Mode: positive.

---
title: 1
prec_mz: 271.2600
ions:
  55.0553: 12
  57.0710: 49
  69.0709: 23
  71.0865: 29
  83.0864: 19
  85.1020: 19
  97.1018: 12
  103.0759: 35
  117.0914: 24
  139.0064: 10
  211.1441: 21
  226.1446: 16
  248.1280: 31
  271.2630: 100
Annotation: Small ions: 71.0865 C5H11+, 69.0709 C5H9+, 57.0710 C4H9+, 55.0553 C4H7+. No confident formula. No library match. Elutes at 877 s.

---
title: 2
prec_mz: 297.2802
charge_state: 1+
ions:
  57.0711: 52
  69.0711: 67
  71.0866: 41  # C5H11+
  81.0709: 52  # C6H9+
  83.0864: 83  # C6H11+
  95.0864: 65  # C7H11+
  97.1017: 100  # C7H13+
  107.0862: 25  # C8H11+
  109.1015: 36  # C8H13+
  121.1021: 56  # C9H13+
  135.1174: 73  # C10H15+
  149.1330: 43  # C11H17+
  163.1489: 42  # C12H19+
  247.2435: 65  # C18H31+ loss of CH6O2
Annotation: Tentatively the lipid FA 18:1 methyl ester (C19H36O2, [M+H]+). Estimated probability 0.63. Elutes at 779 s.

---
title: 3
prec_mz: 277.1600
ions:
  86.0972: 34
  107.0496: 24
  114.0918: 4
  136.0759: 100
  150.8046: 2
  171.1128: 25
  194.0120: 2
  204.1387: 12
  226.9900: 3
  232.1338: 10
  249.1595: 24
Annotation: Small ions: 107.0496 C7H7O+, 86.0972 C5H12N+. Formula candidates: C12H25N2O3S+ (61% of fragment height). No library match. Elutes at 840 s.

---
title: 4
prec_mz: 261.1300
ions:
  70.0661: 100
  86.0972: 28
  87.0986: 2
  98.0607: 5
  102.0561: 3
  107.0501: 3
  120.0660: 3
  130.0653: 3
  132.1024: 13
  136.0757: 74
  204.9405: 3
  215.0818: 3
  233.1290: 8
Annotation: No confident formula. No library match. Elutes at 721 s.

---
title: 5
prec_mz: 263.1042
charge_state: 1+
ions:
  157.0762: 100  # C10H9N2+
  158.0600: 13  # C10H8NO+
  159.0919: 10  # C10H11N2+
  175.0865: 68  # C10H11N2O+ loss of C3H4O3
  176.0165: 25
  203.0280: 21
  203.0815: 51  # C11H11N2O2+ loss of C2H4O2
  204.0113: 35
  217.0431: 17
  218.0269: 35
  221.0922: 34  # C11H13N2O3+ loss of C2H2O
  245.0379: 69
  245.0920: 13  # C13H13N2O3+ loss of H2O
  263.1034: 14  # C13H15N2O4+ precursor
Annotation: [M+H]+ of C13H14N2O4; a weak lead is CC(=O)N1C(C(=O)O)CC2(O)c3ccccc3NC12 or something close to it. Estimated probability 0.50. Elutes at 723 s.
Ranked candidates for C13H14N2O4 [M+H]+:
- 0.14 CC(=O)N1C(C(=O)O)CC2(O)c3ccccc3NC12
- 0.86 something else

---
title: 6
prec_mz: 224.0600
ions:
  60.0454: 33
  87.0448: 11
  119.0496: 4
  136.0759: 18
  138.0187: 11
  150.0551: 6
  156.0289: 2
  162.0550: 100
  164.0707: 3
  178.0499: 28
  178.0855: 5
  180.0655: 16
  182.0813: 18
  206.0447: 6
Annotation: Small ions: 87.0448 C4H7O2+, 60.0454 C2H6NO+. Formula candidates: C10H11ClN3O+ (42% of fragment height). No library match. Elutes at 711 s.

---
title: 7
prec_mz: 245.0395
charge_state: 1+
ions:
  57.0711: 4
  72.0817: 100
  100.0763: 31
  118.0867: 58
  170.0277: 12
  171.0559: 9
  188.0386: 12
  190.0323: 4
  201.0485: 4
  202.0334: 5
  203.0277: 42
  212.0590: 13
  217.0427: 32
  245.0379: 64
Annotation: Losses from the precursor: CO to 217.0427, C2H2O to 203.0277. No confident formula. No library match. Elutes at 727 s.

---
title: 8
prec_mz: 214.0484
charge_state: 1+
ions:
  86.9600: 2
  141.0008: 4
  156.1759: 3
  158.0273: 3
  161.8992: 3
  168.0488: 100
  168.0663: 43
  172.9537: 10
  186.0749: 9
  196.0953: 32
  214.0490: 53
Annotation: Ion formula probably C10H9NNaO3+. This ion alone may not settle the call. Some main peaks are unassigned, so the spectrum may be mixed. Elutes at 767 s.

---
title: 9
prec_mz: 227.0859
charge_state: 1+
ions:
  70.0661: 54  # C4H8N+
  85.0114: 3  # C4H5S+
  86.0971: 2
  94.0295: 2
  102.0379: 28  # C4H8NS+
  125.0714: 6  # C6H9N2O+
  153.0659: 2
  156.0478: 15  # C7H10NOS+ loss of C3H5NO
  171.0955: 3  # C8H15N2S+ loss of C2O2
  181.1339: 2
  184.0442: 1
  199.0901: 39  # C9H15N2OS+ loss of CO
  209.1288: 13
  227.0850: 100  # C10H15N2O2S+ precursor
Annotation: Ion C10H15N2O2S+, likely [M+H]+ of C10H14N2O2S; structure open. Class: Carboxylic acids and derivatives. Estimated probability 0.88. Elutes at 770 s.
Ranked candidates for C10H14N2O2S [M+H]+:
- 0.11 5-sulfanyl-1,7-diazatricyclo[7.3.0.03,7]dodecane-2,8-dione, O=C1C2CC(S)CN2C(=O)C2CCCN12
- 0.08 O=C1C2CSCCN2C(=O)C2CCCN12 (in silico)
- 0.04 CC1SCC2C(=O)N3CCCC3C(=O)N12 (in silico)
- 0.77 something else

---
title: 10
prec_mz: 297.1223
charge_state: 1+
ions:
  57.0709: 13  # C4H9+
  69.0708: 12  # C5H9+
  71.0864: 6  # C5H11+
  81.0706: 6  # C6H9+
  83.0864: 15  # C6H11+
  95.0862: 10  # C7H11+
  97.1017: 14  # C7H13+
  111.1173: 5  # C8H15+
  121.1017: 11  # C9H13+
  135.1172: 11  # C10H15+
  149.1329: 9  # C11H17+
  247.2431: 14
  253.0494: 4
  297.1207: 100  # C15H18N2NaO3+ precursor
Annotation: Ion formula probably C15H18N2NaO3+. This ion alone may not settle the call. Estimated probability 0.63. Elutes at 703 s.

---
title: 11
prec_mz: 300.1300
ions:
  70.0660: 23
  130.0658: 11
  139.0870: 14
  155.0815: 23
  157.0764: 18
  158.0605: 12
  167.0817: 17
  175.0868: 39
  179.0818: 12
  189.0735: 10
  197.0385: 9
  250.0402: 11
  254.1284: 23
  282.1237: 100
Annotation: Small ions: 157.0764 C10H9N2+, 70.0660 C4H8N+. No confident formula. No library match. Elutes at 869 s.

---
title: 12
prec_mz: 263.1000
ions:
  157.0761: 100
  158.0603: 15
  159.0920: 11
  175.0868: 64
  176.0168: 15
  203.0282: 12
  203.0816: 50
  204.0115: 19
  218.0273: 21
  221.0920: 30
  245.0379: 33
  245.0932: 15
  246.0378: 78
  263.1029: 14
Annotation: No confident formula. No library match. Elutes at 717 s.

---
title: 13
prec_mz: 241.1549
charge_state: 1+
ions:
  70.0660: 14  # C4H8N+
  83.0499: 6  # C5H7O+
  98.0969: 2
  116.1074: 100  # C6H14NO+
  126.0917: 2
  152.1068: 10  # C9H14NO+ loss of C3H7NO2
  195.1493: 12  # C11H19N2O+ loss of CH2O2
  213.1597: 8  # C11H21N2O2+ loss of CO
  223.1442: 44  # C12H19N2O2+ loss of H2O
  241.1546: 88  # C12H21N2O3+ precursor
Annotation: Ion C12H21N2O3+, likely [M+H]+ of C12H20N2O3; structure open. Class: Carboxylic acids and derivatives. Estimated probability 0.89. Elutes at 862 s.

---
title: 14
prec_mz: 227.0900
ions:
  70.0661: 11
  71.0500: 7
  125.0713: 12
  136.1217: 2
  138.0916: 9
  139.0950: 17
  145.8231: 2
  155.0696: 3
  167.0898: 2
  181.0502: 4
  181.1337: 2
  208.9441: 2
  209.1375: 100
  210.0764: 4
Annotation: Small ions: 71.0500 C4H7O+, 70.0661 C4H8N+. No confident formula. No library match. Elutes at 807 s.

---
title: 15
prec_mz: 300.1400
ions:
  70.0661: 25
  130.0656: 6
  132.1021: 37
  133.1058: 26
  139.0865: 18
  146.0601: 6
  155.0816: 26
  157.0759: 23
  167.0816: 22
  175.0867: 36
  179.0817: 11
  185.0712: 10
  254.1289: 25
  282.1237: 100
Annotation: Small ions: 130.0656 C9H8N+, 70.0661 C4H8N+. No confident formula. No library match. Elutes at 898 s.

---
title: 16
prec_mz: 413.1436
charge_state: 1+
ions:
  120.0661: 22  # C4H10NO3+
  136.0619: 100  # C5H6N5+
  162.0412: 80  # C6H4N5O+
  281.0989: 68
Annotation: Tentatively N6-Threonylcarbamoyladenosine, CC(O)C(NC(=O)Nc1ncnc2c1ncn2C1OC(CO)C(O)C1O)C(=O)O (C15H20N6O8, [M+H]+). Class: Purine nucleosides. Estimated probability 0.67. Elutes at 765 s.
Ranked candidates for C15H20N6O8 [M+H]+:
- 0.67 N6-Threonylcarbamoyladenosine, CC(O)C(NC(=O)Nc1ncnc2c1ncn2C1OC(CO)C(O)C1O)C(=O)O
- 0.33 something else

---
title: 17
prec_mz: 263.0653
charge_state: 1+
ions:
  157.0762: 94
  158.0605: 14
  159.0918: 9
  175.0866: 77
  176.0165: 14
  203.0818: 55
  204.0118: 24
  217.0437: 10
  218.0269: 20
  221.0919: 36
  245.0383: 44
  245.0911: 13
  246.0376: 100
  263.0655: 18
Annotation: Composition C10H12N2NaO5+; not identified further. This ion alone may not settle the call. Some main peaks are unassigned, so the spectrum may be mixed. Elutes at 716 s.

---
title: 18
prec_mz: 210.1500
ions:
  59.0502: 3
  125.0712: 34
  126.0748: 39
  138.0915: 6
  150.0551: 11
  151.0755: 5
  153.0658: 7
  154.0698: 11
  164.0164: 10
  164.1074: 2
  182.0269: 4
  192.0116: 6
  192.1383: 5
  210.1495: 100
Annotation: Ion C12H20NO2+, likely [M+H]+ of C12H19NO2; structure open. Elutes at 773 s.

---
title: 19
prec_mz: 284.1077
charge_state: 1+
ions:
  57.0709: 9  # C4H9+
  71.0864: 4  # C5H11+
  85.1023: 3
  88.0402: 13  # C3H6NO2+
  112.0399: 8  # C5H6NO2+
  121.0764: 20  # C7H9N2+
  130.0499: 15  # C5H8NO3+
  153.0482: 100  # C7H9N2S+
  155.0639: 23  # C7H11N2S+
  225.1599: 2
  242.0963: 16  # C10H16N3O2S+ loss of C2H2O
  242.1876: 3
  284.1047: 14  # C12H18N3O3S+ precursor
Annotation: Ion C12H18N3O3S+, likely [M+H]+ of C12H17N3O3S; structure open. Class: Carboxylic acids and derivatives. Estimated probability 0.83. Elutes at 891 s.

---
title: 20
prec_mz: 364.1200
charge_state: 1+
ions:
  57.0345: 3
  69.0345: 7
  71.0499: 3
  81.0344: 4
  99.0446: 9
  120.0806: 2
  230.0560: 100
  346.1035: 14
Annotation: Small ions: 99.0446 C5H7O2+, 69.0345 C4H5O+. Formula candidates: C13H22N3O7S+ (83% of fragment height). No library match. Elutes at 727 s.

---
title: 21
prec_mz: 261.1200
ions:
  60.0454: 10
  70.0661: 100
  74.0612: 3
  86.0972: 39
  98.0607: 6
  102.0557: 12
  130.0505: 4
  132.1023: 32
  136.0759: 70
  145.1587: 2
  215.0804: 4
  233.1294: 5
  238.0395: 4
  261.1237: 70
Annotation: Small ions: 102.0557 C4H8NO2+, 98.0607 C5H8NO+, 86.0972 C5H12N+, 70.0661 C4H8N+, 60.0454 C2H6NO+. Formula candidates: C9H17N4O5+ (84% of fragment height). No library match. Elutes at 706 s.

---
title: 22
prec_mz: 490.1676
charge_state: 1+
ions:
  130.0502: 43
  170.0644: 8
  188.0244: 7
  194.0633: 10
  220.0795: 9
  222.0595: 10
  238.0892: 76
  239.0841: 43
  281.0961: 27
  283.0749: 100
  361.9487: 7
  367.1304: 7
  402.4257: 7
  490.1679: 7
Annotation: Small ions: 130.0502 C5H8NO3+. Formula candidates: C23H28N3O7S+ (76% of fragment height). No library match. Elutes at 747 s.

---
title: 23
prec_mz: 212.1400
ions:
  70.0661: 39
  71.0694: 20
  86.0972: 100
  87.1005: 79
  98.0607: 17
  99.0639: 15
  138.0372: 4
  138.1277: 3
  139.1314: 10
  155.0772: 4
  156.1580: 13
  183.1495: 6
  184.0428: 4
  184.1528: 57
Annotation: Small ions: 98.0607 C5H8NO+, 86.0972 C5H12N+, 70.0661 C4H8N+. No confident formula. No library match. Elutes at 865 s.

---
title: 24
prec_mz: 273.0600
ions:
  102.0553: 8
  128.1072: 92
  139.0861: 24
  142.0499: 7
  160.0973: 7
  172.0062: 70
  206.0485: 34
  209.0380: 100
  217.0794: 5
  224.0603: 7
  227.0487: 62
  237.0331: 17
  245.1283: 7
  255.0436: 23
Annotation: Small ions: 142.0499 C6H8NO3+, 102.0553 C4H8NO2+. No confident formula. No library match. Elutes at 837 s.

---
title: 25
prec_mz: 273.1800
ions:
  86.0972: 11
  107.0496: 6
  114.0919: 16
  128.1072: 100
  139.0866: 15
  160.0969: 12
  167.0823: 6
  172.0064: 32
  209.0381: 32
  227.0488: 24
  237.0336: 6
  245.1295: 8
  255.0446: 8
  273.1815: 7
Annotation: Small ions: 114.0919 C6H12NO+, 86.0972 C5H12N+. No confident formula. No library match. Elutes at 843 s.

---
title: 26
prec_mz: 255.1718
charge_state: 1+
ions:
  100.9118: 2
  136.0760: 14  # C8H10NO+
  151.0756: 100  # C9H11O2+
  168.1020: 28  # C9H14NO2+ loss of C4H9NO
  169.9330: 2
  183.0332: 13
  201.0430: 18
  209.1290: 2
  210.0223: 10
  210.1125: 50  # C11H16NO3+ loss of C2H7N
  213.9227: 15
  231.9330: 3
Annotation: Ion C13H23N2O3+, likely [M+NH4]+ of C13H19NO3; structure open. Estimated probability 0.83. Elutes at 720 s.
Ranked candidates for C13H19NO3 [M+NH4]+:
- 0.15 CCCC(=O)NCCc1ccc(O)c(OC)c1 (in silico)
- 0.06 COc1cc(CCNC(=O)C(C)C)ccc1O (in silico)
- 0.79 something else

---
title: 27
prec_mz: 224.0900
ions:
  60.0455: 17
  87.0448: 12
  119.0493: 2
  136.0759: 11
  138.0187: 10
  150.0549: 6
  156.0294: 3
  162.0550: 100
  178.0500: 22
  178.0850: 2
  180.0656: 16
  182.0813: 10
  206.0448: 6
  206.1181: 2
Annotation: Small ions: 87.0448 C4H7O2+, 60.0455 C2H6NO+. No confident formula. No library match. Elutes at 712 s.

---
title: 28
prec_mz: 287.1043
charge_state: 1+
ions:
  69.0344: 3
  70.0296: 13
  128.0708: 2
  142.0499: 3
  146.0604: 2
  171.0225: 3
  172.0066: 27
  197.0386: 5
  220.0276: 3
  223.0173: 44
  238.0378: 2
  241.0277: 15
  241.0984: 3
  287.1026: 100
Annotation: Small ions: 142.0499 C6H8NO3+, 70.0296 C3H4NO+, 69.0344 C4H5O+. No confident formula. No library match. Elutes at 748 s.

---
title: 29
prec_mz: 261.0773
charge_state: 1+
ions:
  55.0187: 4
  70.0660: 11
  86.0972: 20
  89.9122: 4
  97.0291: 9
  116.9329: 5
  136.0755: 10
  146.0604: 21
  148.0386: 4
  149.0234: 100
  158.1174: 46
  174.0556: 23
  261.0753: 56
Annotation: Small ions: 97.0291 C5H5O2+, 86.0972 C5H12N+, 70.0660 C4H8N+. No confident formula. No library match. Elutes at 810 s.

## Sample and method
Species: Streptomyces coelicolor
Mass spectrometer: Diones UltiMate 3000
Preparation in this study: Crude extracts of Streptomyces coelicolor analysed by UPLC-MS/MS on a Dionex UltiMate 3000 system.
Study: Streptomyces data August 2019
